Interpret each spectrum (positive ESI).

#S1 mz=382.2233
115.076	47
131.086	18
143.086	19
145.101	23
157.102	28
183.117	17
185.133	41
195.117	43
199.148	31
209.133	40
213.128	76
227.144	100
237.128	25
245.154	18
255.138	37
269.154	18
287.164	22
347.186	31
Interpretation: Likely formula C20H28O6 ([M+NH4]+, ion C20H32NO6+). Confidence 0.98. It comes off at 7.9 min.
Peak assignments: 115.076 C6H11O2+; 131.086 C10H11+; 143.086 C11H11+; 145.101 C11H13+; 157.102 C12H13+; 183.117 C14H15+; 185.133 C14H17+; 195.117 C15H15+; 199.148 C15H19+; 209.133 C16H17+; 237.128 C17H17O+; 245.154 C16H21O2+; 255.138 C17H19O2+; 269.154 C18H21O2+; 287.164 C18H23O3+ (loss of C2H9NO3); 347.186 C20H27O5+ (loss of H2O + NH3)

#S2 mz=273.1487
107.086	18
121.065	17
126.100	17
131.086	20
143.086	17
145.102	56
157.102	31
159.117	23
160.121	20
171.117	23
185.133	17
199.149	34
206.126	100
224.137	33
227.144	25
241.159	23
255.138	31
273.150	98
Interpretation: Composition C17H21O3+; not identified further. Confidence 0.99. It comes off at 8.0 min.
Peak assignments: 107.086 C8H11+; 121.065 C8H9O+; 131.086 C10H11+; 143.086 C11H11+; 145.102 C11H13+; 157.102 C12H13+; 159.117 C12H15+; 171.117 C13H15+; 185.133 C14H17+ (loss of C3H4O3); 199.149 C15H19+ (loss of C2H2O3); 227.144 C16H19O+ (loss of CH2O2); 255.138 C17H19O2+ (loss of H2O); 273.150 precursor

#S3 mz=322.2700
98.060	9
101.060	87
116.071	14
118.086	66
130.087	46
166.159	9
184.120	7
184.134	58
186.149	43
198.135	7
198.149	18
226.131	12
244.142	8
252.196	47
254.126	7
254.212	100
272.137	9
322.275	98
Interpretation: Fragments with one fitting formula: 130.087 C6H12NO2+, 118.086 C5H12NO2+, 116.071 C5H10NO2+, 101.060 C5H9O2+, 98.060 C5H8NO+. No formula scored well. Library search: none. It comes off at 8.0 min.

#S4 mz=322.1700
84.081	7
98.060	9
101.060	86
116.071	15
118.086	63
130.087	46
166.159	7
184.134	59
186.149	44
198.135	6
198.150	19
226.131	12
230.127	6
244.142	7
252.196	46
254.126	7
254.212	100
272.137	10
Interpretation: Fragments with one fitting formula: 166.159 C11H20N+, 130.087 C6H12NO2+, 118.086 C5H12NO2+, 116.071 C5H10NO2+, 101.060 C5H9O2+, 98.060 C5H8NO+, 84.081 C5H10N+. No formula scored well. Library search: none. It comes off at 8.0 min.

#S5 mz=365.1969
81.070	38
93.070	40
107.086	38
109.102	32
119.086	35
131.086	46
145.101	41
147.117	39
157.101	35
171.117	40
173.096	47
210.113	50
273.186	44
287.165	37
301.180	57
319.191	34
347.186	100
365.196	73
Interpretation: Likely formula C20H28O6 ([M+H]+, ion C20H29O6+). Confidence 0.83. It comes off at 8.0 min.
Peak assignments: 81.070 C6H9+; 93.070 C7H9+; 107.086 C8H11+; 109.102 C8H13+; 119.086 C9H11+; 131.086 C10H11+; 145.101 C11H13+; 147.117 C11H15+; 157.101 C12H13+; 171.117 C13H15+; 173.096 C12H13O+; 273.186 C18H25O2+ (loss of C2H4O4); 287.165 C18H23O3+ (loss of C2H6O3); 301.180 C19H25O3+ (loss of CH2O2 + H2O); 319.191 C19H27O4+ (loss of CH2O2); 347.186 C20H27O5+ (loss of H2O); 365.196 precursor

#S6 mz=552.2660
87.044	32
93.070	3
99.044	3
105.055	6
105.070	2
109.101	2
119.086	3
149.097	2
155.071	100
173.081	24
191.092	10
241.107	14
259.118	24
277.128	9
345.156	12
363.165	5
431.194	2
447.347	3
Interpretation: Likely CC(O)CC(=O)OC(C)CC(=O)OC(C)CC(=O)OC(C)CC(=O)OC(C)CC(=O)OC(C)CC(=O)O (C24H38O13, [M+NH4]+). Likely class: Carboxylic acids and derivatives. Confidence 0.76. It comes off at 8.1 min.
Peak assignments: 87.044 C4H7O2+; 105.055 C4H9O3+; 155.071 C8H11O3+; 173.081 C8H13O4+; 191.092 C8H15O5+; 241.107 C12H17O5+; 259.118 C12H19O6+; 277.128 C12H21O7+; 345.156 C16H25O8+; 363.165 C16H27O9+
Chance of each structure for C24H38O13 [M+NH4]+: CC(O)CC(=O)OC(C)CC(=O)OC(C)CC(=O)OC(C)CC(=O)OC(C)CC(=O)OC(C)CC(=O)O 0.76; not listed 0.24

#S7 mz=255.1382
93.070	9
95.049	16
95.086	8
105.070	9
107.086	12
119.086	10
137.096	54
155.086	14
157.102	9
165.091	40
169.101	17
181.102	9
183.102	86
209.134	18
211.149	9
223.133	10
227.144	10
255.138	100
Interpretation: Composition C17H19O2+; not identified further. Confidence 0.99. It comes off at 8.1 min.
Peak assignments: 93.070 C7H9+; 95.049 C6H7O+; 95.086 C7H11+; 105.070 C8H9+; 107.086 C8H11+; 119.086 C9H11+; 137.096 C9H13O+; 155.086 C12H11+; 157.102 C12H13+ (loss of C5H6O2); 165.091 C10H13O2+ (loss of C7H6); 169.101 C13H13+ (loss of C4H6O2); 181.102 C14H13+ (loss of C3H6O2); 209.134 C16H17+ (loss of CH2O2); 211.149 C16H19+ (loss of CO2); 227.144 C16H19O+ (loss of CO); 255.138 precursor

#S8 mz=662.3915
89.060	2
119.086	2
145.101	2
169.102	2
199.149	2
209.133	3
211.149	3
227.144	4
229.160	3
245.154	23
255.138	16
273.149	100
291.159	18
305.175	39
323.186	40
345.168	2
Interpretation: Best ion formula, uncertain: C36H56NO10+. Confidence 0.55. It comes off at 8.1 min.
Peak assignments: 227.144 C16H19O+; 245.154 C16H21O2+; 255.138 C17H19O2+; 273.149 C17H21O3+; 291.159 C17H23O4+; 305.175 C18H25O4+; 323.186 C18H27O5+

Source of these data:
Source given for the study: environmental samples
MS platform: Q Exactive
Study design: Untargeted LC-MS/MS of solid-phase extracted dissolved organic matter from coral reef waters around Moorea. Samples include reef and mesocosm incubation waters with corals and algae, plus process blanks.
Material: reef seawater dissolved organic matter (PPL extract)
Extract: solid-phase extraction (PPL)
Setting: coral reef, Moorea
Title: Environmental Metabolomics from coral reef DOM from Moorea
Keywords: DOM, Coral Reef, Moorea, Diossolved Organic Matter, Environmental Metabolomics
